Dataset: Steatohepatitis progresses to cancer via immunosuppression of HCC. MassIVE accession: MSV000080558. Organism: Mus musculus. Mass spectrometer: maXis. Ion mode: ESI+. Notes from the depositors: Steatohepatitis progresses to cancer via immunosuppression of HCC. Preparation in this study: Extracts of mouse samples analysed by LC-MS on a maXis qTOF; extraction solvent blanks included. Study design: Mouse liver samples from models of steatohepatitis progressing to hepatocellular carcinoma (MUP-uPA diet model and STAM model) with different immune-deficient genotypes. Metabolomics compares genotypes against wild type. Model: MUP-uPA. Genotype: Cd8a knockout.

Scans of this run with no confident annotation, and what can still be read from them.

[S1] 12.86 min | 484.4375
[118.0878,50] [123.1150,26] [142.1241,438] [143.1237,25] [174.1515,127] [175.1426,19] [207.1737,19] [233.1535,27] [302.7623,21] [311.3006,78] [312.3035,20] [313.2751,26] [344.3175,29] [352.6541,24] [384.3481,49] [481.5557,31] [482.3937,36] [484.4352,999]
Tentative composition C29H58NO4+.

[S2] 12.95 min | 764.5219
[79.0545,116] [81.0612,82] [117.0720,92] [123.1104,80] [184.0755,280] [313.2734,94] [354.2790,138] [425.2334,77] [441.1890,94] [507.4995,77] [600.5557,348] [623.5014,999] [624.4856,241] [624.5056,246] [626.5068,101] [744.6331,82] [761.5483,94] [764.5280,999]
Tentative composition C43H75NO8P+. Likely class: Glycerophospholipids.

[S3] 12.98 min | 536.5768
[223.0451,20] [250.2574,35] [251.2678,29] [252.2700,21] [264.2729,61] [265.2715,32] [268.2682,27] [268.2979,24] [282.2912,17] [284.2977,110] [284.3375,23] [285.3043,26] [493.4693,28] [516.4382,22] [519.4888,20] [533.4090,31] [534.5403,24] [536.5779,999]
Tentative composition C36H74NO+. A better scan would help confirm this.

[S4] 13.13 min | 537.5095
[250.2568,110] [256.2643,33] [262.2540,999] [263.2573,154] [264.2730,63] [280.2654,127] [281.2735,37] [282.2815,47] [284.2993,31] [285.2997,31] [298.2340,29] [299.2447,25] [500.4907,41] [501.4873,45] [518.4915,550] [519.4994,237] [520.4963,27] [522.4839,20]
Probably Cer 34:2;O2, C34H65NO3, as [M+H]+. What was isolated is the M+1 isotope of that ion.

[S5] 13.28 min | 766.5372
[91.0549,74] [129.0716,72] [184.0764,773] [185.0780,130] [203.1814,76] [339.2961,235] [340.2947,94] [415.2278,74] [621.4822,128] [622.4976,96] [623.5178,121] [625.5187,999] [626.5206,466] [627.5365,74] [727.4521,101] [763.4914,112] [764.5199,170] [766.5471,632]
Tentative composition C43H77NO8P+. Likely class: Glycerophospholipids.

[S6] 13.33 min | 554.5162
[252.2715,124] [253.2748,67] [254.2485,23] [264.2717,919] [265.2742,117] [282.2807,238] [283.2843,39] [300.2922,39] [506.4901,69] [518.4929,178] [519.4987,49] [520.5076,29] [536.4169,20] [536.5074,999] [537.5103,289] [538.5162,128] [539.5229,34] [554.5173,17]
Tentatively the lipid Cer 34:1;O3 (C34H67NO4, [M+H]+).

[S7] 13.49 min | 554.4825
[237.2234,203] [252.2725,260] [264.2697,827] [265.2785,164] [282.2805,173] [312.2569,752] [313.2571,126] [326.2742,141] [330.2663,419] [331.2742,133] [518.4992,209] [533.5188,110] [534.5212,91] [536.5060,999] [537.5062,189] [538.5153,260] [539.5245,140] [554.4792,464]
Composition C33H64NO5+; not identified further. Likely class: Carboxylic acids and derivatives.

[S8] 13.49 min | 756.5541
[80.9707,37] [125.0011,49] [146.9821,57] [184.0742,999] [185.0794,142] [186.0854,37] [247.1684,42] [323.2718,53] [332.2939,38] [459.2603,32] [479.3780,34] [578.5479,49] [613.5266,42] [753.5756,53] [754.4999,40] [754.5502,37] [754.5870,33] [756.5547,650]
Probably PC 34:3, C42H78NO8P, as [M+H]+.
